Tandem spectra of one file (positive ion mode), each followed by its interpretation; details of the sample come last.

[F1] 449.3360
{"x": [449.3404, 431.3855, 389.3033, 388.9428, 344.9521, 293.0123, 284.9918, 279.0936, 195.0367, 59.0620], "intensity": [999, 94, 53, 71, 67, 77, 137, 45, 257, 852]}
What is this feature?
Tentative composition C29H46NaO2+. This ion alone may not settle the call. Elutes at 5.0 min.

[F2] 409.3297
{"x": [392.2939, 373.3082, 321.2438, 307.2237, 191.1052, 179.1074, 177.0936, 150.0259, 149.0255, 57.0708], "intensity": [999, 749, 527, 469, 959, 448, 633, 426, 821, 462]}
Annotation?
Precursor loses 2 H2O to 373.3082. Low-mass fragments fit 57.0708 C4H9+. No formula scored well. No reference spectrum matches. Elutes at 5.1 min.

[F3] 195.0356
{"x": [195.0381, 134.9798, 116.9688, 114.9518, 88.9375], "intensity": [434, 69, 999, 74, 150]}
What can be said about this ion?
Reads as inorganic or metal-containing ion. (p = 0.80). Elutes at 5.1 min.

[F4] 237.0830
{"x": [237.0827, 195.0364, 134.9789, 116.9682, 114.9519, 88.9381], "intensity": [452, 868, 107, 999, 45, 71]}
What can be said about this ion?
Reads as calcium adduct ion (CaC8H21O3S+). (p = 0.93). Elutes at 5.1 min.

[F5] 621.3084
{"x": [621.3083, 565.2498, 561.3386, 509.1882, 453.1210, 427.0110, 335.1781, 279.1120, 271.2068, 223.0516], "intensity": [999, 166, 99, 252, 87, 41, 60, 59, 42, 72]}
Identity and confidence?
Precursor loses C4H8 to 565.2498. Ion C33H51O7P2+, likely [M+H]+ of C33H50O7P2; structure open. (p = 0.89). Elutes at 5.1 min.
Chance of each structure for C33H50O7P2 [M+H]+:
  CC(C)(C)c1ccc(OP2OCC3(CO2)COP(=O)(Oc2ccc(C(C)(C)C)cc2C(C)(C)C)OC3)c(C(C)(C)C)c1: 0.30
  CC(C)(C)c1ccc(OP2(=O)OCC3(CO2)COP(=O)(c2ccc(C(C)(C)C)cc2C(C)(C)C)OC3)c(C(C)(C)C)c1 (in silico): 0.04
  something else: 0.66

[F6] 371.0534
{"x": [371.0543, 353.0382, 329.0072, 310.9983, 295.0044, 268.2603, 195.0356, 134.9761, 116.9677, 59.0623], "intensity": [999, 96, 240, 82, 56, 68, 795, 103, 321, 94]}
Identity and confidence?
Reads as metal adduct ion. (p = 0.78). Elutes at 5.2 min.

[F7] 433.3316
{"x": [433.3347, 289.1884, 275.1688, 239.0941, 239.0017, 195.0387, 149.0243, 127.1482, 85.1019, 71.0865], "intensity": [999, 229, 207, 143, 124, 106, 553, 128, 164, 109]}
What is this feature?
Composition C27H45O4+; not identified further. Elutes at 5.2 min.

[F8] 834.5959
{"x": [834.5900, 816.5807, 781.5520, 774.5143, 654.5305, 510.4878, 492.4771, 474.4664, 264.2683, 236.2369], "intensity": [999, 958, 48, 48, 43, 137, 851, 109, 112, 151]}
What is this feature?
Tentatively the lipid Hex2Cer 32:1;O2 (C44H83NO13, [M+H]+). (p = 0.57). Elutes at 5.3 min.

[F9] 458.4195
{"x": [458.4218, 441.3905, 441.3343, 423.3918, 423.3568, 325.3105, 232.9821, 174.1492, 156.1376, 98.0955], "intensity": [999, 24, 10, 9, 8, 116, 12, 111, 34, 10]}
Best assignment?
Ion C27H56NO4+, likely [M+H]+ of C27H55NO4; structure open. A better scan would help confirm this. (p = 0.88). Elutes at 5.3 min.

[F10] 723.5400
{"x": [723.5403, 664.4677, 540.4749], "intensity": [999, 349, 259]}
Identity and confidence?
Precursor loses C3H9N to 664.4677. Tentatively the lipid SM 34:2;O2 (C39H77N2O6P, [M+Na]+). (p = 0.55). Elutes at 5.3 min.

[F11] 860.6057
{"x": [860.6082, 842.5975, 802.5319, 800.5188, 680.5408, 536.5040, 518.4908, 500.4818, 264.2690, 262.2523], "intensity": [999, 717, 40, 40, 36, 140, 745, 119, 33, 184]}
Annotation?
Precursor loses H2O to 842.5975, C12H20O10 to 536.5040. Tentatively the lipid Hex2Cer 34:2;O2 (C46H85NO13, [M+H]+). (p = 0.82). Elutes at 5.4 min.

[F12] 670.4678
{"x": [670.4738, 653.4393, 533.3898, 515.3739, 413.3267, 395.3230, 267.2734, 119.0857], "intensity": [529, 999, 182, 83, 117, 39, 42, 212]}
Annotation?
Ion C40H64NO7+, likely [M+NH4]+ of C40H60O7; structure open. (p = 0.78). Elutes at 5.5 min.
Chance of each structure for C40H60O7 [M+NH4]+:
  CCCCCCCCCCCCCCCCCC(=O)OCC(O)C1OC(c2ccc(C)cc2)OC2COC(c3ccc(C)cc3)OC21: 0.30
  CCCCCCCCCCCCCCCCCC(=O)OCC(O)C1OC(c2ccc(C)c(C)c2)OC2COC(c3ccccc3)OC21 (in silico): 0.03
  CCCCCCCCCCCCCCCC(=O)OCC(O)C1OC(c2ccc(CC)cc2)OC2COC(c3ccc(CC)cc3)OC21 (in silico): 0.03
  something else: 0.64

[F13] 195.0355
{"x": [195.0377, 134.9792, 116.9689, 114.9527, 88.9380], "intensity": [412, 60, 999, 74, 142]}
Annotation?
Reads as inorganic or metal-containing ion. (p = 0.80). Elutes at 5.5 min.

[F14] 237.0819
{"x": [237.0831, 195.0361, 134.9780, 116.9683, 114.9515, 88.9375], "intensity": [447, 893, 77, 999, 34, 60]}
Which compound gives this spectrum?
Reads as calcium adduct ion (CaC8H21O3S+). (p = 0.93). Elutes at 5.5 min.

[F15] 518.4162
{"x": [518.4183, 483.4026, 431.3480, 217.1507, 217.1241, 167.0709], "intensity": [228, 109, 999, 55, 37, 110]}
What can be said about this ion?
Ranked ion formulas (unconfirmed): C27H56N3O6+ 0.42. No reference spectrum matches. Elutes at 5.6 min.

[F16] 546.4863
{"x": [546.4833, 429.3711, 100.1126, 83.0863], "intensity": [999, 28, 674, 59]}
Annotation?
Low-mass fragments fit 100.1126 C6H14N+, 83.0863 C6H11+. Ranked ion formulas (unconfirmed): C35H64NO3+ 0.79. If right, neutral C35H63NO3, [M+H]+. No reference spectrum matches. Elutes at 5.6 min.

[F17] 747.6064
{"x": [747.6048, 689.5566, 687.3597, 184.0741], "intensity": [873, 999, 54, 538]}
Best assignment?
Ranked ion formulas (unconfirmed): C41H83N2O9+ 0.29. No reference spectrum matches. Elutes at 5.6 min.

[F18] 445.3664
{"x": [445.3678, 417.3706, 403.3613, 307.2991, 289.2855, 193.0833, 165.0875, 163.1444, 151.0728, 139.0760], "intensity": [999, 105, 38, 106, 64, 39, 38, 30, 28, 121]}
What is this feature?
Tentative composition C29H49O3+. Elutes at 5.6 min.

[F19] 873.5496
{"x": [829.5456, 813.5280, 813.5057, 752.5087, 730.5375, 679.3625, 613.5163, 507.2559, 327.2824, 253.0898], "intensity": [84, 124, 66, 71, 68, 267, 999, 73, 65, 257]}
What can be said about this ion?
Precursor loses C2H4O2 to 813.5280. Ion C46H82O13P+, likely [M+H]+ of C46H81O13P; structure open. (p = 0.85). Elutes at 5.7 min.

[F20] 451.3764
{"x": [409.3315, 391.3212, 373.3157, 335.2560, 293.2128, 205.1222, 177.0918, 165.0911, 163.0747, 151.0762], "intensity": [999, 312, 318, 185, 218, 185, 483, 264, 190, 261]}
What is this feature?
Precursor loses C3H6 to 409.3315. No formula scored well. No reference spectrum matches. Elutes at 5.7 min.

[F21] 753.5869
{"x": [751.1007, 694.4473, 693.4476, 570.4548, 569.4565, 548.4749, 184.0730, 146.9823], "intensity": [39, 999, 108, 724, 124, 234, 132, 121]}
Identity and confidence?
Tentative composition C43H82N2O6P+. Elutes at 5.7 min.

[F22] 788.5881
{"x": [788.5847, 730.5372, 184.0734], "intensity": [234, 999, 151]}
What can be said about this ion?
Tentative composition C42H83N3O8P+. (p = 0.58). Elutes at 5.7 min.
Chance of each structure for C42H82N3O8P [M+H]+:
  CCCCCCCCCCCCCCCC(=O)OCC(COP(=O)([O-])OCC[N+](C)(C)C)OC(=O)CCCCCCCCCCCCC1(CCCC)N=N1: 0.14
  CCCCCCCCCCCCCCCCCC(=O)OCC(COP(=O)([O-])OCC[N+](C)(C)C)OC(=O)CCCCCCCCCCC1(CCCC)N=N1: 0.05
  CCCCCCCCCCCCCCCCCC(=O)OCC(COP(=O)([O-])OCC[N+](C)(C)C)OC(=O)CCCCC1(CCCCCCCCCC)N=N1: 0.03
  something else: 0.78

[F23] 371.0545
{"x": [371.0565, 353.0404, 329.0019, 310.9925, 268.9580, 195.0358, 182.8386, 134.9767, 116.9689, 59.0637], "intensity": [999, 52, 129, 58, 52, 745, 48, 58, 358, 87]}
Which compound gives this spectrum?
Reads as metal adduct ion. (p = 0.78). Elutes at 5.7 min.

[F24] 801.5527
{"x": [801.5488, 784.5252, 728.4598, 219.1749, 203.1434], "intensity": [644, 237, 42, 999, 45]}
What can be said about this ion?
[M+NH4]+ of C48H69N3O6; best candidate, uncertain: Irganox 3114, CC(C)(C)c1cc(Cn2c(=O)n(Cc3cc(C(C)(C)C)c(O)c(C(C)(C)C)c3)c(=O)n(Cc3cc(C(C)(C)C)c(O)c(C(C)(C)C)c3)c2=O)cc(C(C)(C)C)c1O. (p = 0.66). Elutes at 5.7 min.
Chance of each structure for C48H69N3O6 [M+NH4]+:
  Irganox 3114, CC(C)(C)c1cc(Cn2c(=O)n(Cc3cc(C(C)(C)C)c(O)c(C(C)(C)C)c3)c(=O)n(Cc3cc(C(C)(C)C)c(O)c(C(C)(C)C)c3)c2=O)cc(C(C)(C)C)c1O: 0.66
  something else: 0.34

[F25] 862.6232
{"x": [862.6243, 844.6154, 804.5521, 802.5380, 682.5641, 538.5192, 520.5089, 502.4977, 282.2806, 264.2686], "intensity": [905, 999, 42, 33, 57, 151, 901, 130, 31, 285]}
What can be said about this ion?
Precursor loses H2O to 844.6154, C12H20O10 to 538.5192. Tentatively the lipid Hex2Cer 34:1;O2 (C46H87NO13, [M+H]+). (p = 0.67). Elutes at 6.0 min.

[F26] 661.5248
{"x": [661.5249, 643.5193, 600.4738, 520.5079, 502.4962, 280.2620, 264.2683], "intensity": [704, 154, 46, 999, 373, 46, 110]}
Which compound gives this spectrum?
Precursor loses H2O to 643.5193, C2H8NO4P to 520.5079. Likely the lipid PE-Cer 34:1;O2 (C36H73N2O6P, [M+H]+). (p = 0.73). Elutes at 6.0 min.

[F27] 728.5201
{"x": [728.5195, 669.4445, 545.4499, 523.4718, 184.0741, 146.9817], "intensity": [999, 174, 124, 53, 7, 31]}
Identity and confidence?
Ion C38H76NNaO8P+, likely [M+Na]+ of C38H76NO8P; structure open. Likely class: Glycerophospholipids. (p = 0.75). Elutes at 6.0 min.

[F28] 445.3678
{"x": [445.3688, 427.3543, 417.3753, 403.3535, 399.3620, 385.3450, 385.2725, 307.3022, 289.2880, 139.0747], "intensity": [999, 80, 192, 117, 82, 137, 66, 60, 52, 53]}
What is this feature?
Precursor loses CO to 417.3753, CH2O2 to 399.3620. Tentative composition C29H49O3+. (p = 0.83). Elutes at 6.1 min.
Chance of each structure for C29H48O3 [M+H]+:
  4alpha-carboxy-4beta-methyl-5alpha-cholest-8-en-3beta-ol, CC(C)CCCC(C)C1CCC2C3=C(CCC21C)C1(C)CCC(O)C(C)(C(=O)O)C1CC3: 0.04
  CC(=O)OC1CC=C(C)C2CCC3(C)C(C(C)CCCC(C)C)CCC3C2CCC(=O)C1: 0.04
  CC(=O)OC1CCC2(C)C(C1)C(=O)CC1C2CCC2(C)C(C(C)CCCC(C)C)CCC12: 0.04
  something else: 0.88

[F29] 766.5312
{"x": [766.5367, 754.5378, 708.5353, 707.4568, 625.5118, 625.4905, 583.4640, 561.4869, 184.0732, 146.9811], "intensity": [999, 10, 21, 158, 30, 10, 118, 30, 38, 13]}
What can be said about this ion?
Precursor loses C2H8NO4P to 625.5118. Composition C41H78NNaO8P+; not identified further. Likely class: Glycerophospholipids. (p = 0.98). Elutes at 6.1 min.

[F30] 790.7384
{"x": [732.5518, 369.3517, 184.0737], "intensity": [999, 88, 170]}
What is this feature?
Tentative composition C54H96NO2+. Much of the strong signal is not assigned to this ion. Elutes at 6.2 min.

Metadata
Organism or sample type: Homo sapiens
Sample: treatment: electroconvulsive therapy; time: baseline before first ECT; method: QTOF positive mode; clinical group: treatment-resistant depression; material: blood plasma
Project: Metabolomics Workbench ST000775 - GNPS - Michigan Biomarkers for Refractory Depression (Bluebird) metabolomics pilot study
Keywords: Metabolomics Workbench, ST000775, MS analysis
